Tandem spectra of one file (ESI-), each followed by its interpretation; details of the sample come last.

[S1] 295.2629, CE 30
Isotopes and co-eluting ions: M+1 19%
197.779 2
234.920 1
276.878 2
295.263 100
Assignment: Composition C19H35O2-; not identified further. tR 3.0 min.

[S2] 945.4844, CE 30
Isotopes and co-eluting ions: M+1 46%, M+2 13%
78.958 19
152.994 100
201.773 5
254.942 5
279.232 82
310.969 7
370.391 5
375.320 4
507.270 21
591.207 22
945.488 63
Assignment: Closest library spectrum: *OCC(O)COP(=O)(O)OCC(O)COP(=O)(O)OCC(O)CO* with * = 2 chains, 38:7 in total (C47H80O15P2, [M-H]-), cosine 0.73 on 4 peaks; too weak to name it. tR 3.1 min.

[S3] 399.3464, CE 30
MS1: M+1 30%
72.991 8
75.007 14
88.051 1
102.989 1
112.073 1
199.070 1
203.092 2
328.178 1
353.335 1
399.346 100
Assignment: Tentative composition C24H47O4-. Another ion of the same compound would help confirm this. tR 3.1 min.

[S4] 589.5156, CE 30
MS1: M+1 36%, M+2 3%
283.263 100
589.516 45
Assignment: C36H70NaO4-; most likely C36H72O4 as [M+Na-2H]-. No structure assigned. Another ion of the same compound would help confirm this. Confidence 0.72. tR 3.2 min.
Peak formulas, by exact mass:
  589.516 precursor
  283.263 C18H35O2-

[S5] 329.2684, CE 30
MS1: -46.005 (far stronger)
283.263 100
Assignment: Composition C19H37O4-; not identified further. Confidence 1.00. tR 3.2 min.
Peak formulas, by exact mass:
  283.263 C18H35O2- (CH2O2 lost)

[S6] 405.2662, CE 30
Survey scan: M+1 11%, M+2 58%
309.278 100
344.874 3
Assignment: Candidate ion formulas, none certain: C21H41O5S- (score 0.14, explains 63%). tR 3.3 min.

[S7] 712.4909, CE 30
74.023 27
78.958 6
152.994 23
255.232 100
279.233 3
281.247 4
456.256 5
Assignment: C39H71NO8P-; most likely C39H72NO8P as [M-H]-. No structure assigned. Class: Glycerophospholipids. Confidence 0.78. The spectrum may be mixed. tR 3.6 min.
Peak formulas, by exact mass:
  281.247 C18H33O2-
  255.232 C16H31O2-
  152.994 C3H6O5P-
  78.958 O3P-
Chance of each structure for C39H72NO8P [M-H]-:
  CCC=CCC=CCC=CCCCCCCCC(=O)NCCOP(=O)(O)OCC(O)COC(=O)CCCCCCCCCCCCCCC, p=0.46
  none of these, p=0.54

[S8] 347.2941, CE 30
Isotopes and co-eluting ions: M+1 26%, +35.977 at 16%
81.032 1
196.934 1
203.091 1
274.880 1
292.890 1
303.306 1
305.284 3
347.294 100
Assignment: C23H39O2-; most likely C23H40O2 as [M-H]-. No structure assigned. tR 3.7 min.

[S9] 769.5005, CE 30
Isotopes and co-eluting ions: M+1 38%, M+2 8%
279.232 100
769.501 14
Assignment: C42H74O10P-; most likely C42H75O10P as [M-H]-. No structure assigned. Class: Glycerophospholipids. Confidence 0.72. tR 3.7 min.
Peak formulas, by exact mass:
  769.501 precursor
  279.232 C18H31O2-

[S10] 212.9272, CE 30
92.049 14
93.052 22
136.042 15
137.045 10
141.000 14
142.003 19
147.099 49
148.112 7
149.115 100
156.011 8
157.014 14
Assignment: Not annotated. The spectrum may be mixed. tR 3.7 min.

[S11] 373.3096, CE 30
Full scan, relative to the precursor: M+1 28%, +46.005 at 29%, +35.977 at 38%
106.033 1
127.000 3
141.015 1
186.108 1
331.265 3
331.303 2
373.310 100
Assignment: Tentative composition C25H41O2-. This scan alone may not settle the call. tR 3.7 min.

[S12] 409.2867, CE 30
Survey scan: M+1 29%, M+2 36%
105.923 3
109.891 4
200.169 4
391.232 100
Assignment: Tentative composition C25H42ClO2-. Another ion of the same compound would help confirm this. Much of the strong signal is not assigned to this ion. tR 3.7 min.

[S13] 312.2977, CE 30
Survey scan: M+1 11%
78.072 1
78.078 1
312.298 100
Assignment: Tentative composition C20H39O2-. What was isolated is the M+1 isotope of that ion. tR 3.8 min.

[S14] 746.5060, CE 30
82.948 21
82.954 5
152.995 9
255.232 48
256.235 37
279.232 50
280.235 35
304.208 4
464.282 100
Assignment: Tentative composition C40H74O10P-. What was isolated is the M+1 isotope of that ion. The spectrum may be mixed. tR 4.0 min.

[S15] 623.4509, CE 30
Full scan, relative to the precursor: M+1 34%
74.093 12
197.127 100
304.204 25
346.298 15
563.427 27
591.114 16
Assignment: Precursor loses C2H4O2 to 563.427. Candidate ion formulas, none certain: C37H59N4O4- (score 0.08, explains 76%). tR 4.0 min.

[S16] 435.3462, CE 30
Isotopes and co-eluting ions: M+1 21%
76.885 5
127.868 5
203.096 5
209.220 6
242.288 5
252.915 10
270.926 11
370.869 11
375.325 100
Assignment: Tentative composition C27H47O4-. Another ion of the same compound would help confirm this. Confidence 0.85. tR 4.3 min.
Peak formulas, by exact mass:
  375.325 C25H43O2- (C2H4O2 lost)

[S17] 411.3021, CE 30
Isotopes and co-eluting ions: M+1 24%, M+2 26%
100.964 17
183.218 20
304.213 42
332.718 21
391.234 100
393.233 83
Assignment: Composition C25H44ClO2-; not identified further. Another ion of the same compound would help confirm this. Much of the strong signal is not assigned to this ion. tR 4.3 min.

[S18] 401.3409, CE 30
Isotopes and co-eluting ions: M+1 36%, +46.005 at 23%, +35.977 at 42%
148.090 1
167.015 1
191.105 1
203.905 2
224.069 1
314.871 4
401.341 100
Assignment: Tentative composition C27H45O2-. This scan alone may not settle the call. tR 4.3 min.

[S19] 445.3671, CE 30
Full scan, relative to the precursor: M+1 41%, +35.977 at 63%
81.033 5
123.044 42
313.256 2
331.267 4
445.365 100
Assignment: [M-H]- of C29H50O3; probably 5-(2'-Oxotricosyl)Resorcinol, CCCCCCCCCCCCCCCCCCCCCC(=O)Cc1cc(O)cc(O)c1 or a near isomer. Confidence 0.73. tR 4.4 min.
Peak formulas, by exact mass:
  445.365 precursor
  123.044 C7H7O2-
  81.033 C5H5O-
Chance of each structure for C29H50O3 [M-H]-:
  5-(2'-Oxotricosyl)Resorcinol, CCCCCCCCCCCCCCCCCCCCCC(=O)Cc1cc(O)cc(O)c1, p=0.73
  none of these, p=0.27

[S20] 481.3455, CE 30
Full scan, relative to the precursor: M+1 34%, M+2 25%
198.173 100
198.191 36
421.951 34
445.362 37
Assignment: Tentative composition C29H50ClO3-. Another ion of the same compound would help confirm this. Much of the strong signal is not assigned to this ion. tR 4.4 min.

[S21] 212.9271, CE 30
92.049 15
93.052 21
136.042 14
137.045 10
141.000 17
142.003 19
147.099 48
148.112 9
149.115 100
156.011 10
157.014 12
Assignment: No annotation. The spectrum may be mixed. tR 4.5 min.

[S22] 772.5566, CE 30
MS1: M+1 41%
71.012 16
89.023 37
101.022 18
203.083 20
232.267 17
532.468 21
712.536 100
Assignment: Tentative composition C42H78NO11-. This scan alone may not settle the call. tR 4.5 min.

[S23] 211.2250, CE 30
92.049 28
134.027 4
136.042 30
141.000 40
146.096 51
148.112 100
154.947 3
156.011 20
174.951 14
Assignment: No annotation. The spectrum may be mixed. tR 4.6 min.

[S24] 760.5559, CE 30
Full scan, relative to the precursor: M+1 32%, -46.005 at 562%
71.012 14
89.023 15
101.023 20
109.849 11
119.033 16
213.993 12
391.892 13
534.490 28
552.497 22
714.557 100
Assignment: Composition C41H78NO11-; not identified further. Another ion of the same compound would help confirm this. tR 4.7 min.

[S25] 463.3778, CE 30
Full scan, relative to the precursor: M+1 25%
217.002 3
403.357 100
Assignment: Tentative composition C29H51O4-. Confidence 0.76. tR 4.8 min.
Peak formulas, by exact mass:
  403.357 C27H47O2- (C2H4O2 lost)

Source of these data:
Organism or sample type: Homo sapiens
Mass spectrometer: Thermo Q Exactive Plus Orbitrap
Study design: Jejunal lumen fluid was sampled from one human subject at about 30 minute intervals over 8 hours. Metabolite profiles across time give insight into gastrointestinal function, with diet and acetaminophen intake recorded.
Method: CSH, negative mode
Material: jejunum lumen supernatant
Time: time point 11
Run details: factor: Time point 11
Dataset: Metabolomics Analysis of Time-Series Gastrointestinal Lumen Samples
